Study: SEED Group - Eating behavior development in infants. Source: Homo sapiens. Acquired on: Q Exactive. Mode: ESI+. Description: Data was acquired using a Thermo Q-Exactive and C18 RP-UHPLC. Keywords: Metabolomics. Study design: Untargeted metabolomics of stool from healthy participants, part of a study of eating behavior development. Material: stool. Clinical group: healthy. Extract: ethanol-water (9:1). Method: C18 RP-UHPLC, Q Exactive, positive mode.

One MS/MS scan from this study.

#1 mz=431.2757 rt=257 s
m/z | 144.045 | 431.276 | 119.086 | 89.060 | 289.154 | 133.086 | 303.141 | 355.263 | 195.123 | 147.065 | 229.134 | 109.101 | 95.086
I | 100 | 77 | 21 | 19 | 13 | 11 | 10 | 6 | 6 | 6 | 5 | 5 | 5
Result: Ion formula probably C24H40NaO5+. A better scan would help confirm this.
